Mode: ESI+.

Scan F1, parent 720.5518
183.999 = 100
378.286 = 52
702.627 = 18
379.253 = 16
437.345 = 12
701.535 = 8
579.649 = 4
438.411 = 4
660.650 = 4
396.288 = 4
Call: Tentative composition C39H79NO8P+. tR 19.4 min.

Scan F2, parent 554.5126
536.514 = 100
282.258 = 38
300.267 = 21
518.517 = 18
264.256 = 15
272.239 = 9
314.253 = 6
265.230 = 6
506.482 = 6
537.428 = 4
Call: Composition C34H68NO4+; not identified further. A better scan would help confirm this. tR 19.4 min.

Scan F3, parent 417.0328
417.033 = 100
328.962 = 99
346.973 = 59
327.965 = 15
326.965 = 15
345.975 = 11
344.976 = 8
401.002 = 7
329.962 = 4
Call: Reads as inorganic or metal-containing ion. tR 19.1 min.

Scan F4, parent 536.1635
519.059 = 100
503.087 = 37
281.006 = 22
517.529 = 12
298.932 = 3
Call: Reads as siloxane background ion. A better scan would help confirm this. tR 19.5 min.

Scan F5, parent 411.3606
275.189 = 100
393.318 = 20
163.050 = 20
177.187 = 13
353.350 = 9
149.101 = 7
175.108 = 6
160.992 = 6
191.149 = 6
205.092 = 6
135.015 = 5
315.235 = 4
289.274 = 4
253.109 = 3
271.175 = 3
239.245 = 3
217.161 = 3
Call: Composition C29H47O+; not identified further. A better scan would help confirm this. Much of the strong signal is not assigned to this ion. tR 19.8 min.

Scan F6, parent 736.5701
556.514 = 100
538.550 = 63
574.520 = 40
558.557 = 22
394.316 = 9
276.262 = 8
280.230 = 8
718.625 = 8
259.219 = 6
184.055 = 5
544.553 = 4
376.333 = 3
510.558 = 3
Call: Composition C43H78NO8+; not identified further. A better scan would help confirm this. tR 19.8 min.

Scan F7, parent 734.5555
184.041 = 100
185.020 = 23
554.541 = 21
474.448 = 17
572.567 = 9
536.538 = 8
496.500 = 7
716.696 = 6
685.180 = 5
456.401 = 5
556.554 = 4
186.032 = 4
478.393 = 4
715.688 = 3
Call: Tentative composition C43H76NO8+. A better scan would help confirm this. tR 19.0 min.

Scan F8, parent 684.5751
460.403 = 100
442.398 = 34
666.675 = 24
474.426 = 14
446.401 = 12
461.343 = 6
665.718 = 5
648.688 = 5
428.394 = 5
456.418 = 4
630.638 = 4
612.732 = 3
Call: Composition C40H78NO7+; not identified further. A better scan would help confirm this. tR 19.7 min.

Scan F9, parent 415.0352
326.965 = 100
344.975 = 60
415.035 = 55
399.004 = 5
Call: Reads as inorganic or metal-containing ion. tR 19.1 min.

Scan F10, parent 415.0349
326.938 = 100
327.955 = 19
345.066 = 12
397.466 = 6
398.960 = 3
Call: Reads as inorganic or metal-containing ion. A better scan would help confirm this. tR 19.2 min.

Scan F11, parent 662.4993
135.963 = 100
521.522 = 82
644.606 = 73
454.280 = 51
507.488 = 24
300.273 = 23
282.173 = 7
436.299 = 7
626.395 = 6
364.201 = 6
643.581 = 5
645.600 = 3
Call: Reads as inorganic or metal-containing ion. A better scan would help confirm this. tR 19.6 min.

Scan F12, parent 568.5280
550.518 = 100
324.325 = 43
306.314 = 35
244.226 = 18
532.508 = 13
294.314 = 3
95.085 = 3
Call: Tentatively the lipid Cer 35:1;O3 (C35H69NO4, [M+H]+). tR 19.8 min.

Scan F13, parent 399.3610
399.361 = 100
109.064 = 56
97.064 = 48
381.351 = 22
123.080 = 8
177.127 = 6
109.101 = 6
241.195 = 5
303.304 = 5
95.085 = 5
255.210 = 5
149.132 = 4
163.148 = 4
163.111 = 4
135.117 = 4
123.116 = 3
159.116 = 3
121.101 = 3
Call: Tentatively campest-4-en-3-one, CC(C)C(C)CCC(C)C1CCC2C3CCC4=CC(=O)CCC4(C)C3CCC12C (C28H46O, [M+H]+). Likely class: Steroids and steroid derivatives. tR 19.4 min.
Ranked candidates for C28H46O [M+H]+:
  campest-4-en-3-one, CC(C)C(C)CCC(C)C1CCC2C3CCC4=CC(=O)CCC4(C)C3CCC12C: 68%
  CCC(C)CCCC(C)C1CCC2C3CCC4=CC(=O)CCC4(C)C3CCC12C: 3%
  not listed: 29%

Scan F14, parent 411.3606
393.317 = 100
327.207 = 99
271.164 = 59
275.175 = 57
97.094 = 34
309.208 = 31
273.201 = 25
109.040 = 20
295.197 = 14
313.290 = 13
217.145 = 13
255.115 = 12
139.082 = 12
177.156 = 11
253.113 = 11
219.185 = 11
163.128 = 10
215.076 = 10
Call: Composition C29H47O+; not identified further. A better scan would help confirm this. Much of the strong signal is not assigned to this ion. tR 19.6 min.

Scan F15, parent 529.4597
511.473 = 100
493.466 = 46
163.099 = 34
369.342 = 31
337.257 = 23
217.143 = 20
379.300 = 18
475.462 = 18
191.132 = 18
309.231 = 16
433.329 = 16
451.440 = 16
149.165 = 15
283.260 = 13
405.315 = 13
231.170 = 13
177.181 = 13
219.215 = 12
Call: Composition C35H61O3+; not identified further. A better scan would help confirm this. Much of the strong signal is not assigned to this ion. tR 19.8 min.

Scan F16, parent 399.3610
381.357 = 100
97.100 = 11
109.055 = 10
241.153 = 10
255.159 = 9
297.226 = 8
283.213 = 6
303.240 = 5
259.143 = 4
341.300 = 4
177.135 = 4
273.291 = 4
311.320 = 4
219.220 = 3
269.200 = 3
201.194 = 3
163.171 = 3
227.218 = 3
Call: Tentative composition C28H47O+. Much of the strong signal is not assigned to this ion. tR 19.4 min.

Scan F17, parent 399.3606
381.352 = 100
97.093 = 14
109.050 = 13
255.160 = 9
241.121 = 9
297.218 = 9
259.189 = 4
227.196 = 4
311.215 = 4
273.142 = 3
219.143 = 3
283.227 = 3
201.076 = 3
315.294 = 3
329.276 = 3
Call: C28H47O+; most likely C28H46O as [M+H]+. No structure assigned. tR 19.5 min.
Ranked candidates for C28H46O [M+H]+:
  episterol, C=C(CCC(C)C1CCC2C3=CCC4CC(O)CCC4(C)C3CCC21C)C(C)C: 25%
  fecosterol, C=C(CCC(C)C1CCC2C3=C(CCC21C)C1(C)CCC(O)CC1CC3)C(C)C: 14%
  4alpha-methylzymosterol, CC(C)=CCCC(C)C1CCC2C3=C(CCC21C)C1(C)CCC(O)C(C)C1CC3: 9%
  ergosta-5,7-dien-3betabeta-ol, CC(C)C(C)CCC(C)C1CCC2C3=CC=C4CC(O)CCC4(C)C3CCC21C: 7%
  CC(=CCC(C)C1CCC2C3=C(CCC21C)C1(C)CCC(O)CC1CC3)C(C)C: 4%
  not listed: 41%

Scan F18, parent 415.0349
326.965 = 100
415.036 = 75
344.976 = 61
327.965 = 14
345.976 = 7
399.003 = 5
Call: Reads as inorganic or metal-containing ion. tR 19.2 min.

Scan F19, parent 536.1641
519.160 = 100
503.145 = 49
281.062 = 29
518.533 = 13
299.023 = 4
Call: Reads as siloxane background ion. A better scan would help confirm this. tR 19.0 min.

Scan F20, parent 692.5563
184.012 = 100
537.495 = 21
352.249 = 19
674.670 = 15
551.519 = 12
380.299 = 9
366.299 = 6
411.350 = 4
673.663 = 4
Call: Tentatively the lipid PE O-33:0 (C38H78NO7P, [M+H]+). A better scan would help confirm this. tR 19.3 min.

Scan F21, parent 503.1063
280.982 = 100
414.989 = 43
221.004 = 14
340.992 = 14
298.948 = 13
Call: Reads as siloxane background ion. A better scan would help confirm this. tR 19.2 min.

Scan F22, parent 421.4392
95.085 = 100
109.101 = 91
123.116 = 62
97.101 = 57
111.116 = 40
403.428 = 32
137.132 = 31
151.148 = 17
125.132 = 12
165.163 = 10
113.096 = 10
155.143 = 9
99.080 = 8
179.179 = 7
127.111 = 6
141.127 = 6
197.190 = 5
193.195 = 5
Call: C29H57O+; most likely C29H56O as [M+H]+. No structure assigned. tR 18.9 min.
Ranked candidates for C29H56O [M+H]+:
  nonacos-10-en-2-one, CCCCCCCCCCCCCCCCCCC=CCCCCCCCC(C)=O: 18%
  not listed: 82%

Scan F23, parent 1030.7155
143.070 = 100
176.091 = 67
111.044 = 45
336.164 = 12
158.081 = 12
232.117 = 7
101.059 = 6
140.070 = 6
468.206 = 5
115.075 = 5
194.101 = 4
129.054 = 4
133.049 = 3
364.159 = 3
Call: By mass alone: 158.081 C7H12NO3+, 143.070 C7H11O3+, 140.070 C7H10NO2+, 111.044 C6H7O2+, 101.059 C5H9O2+. tR 19.6 min.

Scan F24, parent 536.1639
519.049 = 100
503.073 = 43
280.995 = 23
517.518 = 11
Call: Reads as siloxane background ion. A better scan would help confirm this. tR 19.3 min.

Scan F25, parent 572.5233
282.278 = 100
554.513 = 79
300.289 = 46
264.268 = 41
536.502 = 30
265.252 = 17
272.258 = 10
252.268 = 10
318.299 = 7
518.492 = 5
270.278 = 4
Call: Tentatively the lipid Cer 34:0;O4 (C34H69NO5, [M+H]+). tR 19.3 min.

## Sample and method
Source given for the study: soil microbial community
Instrument: LTQ Orbitrap Velos Pro
Run details: method: LC-MS/MS positive mode, reversed-phase lipidomics; time: 20 min after wet-up; treatment: rewetting with water to 19% gravimetric water; material: arid grassland soil
Study: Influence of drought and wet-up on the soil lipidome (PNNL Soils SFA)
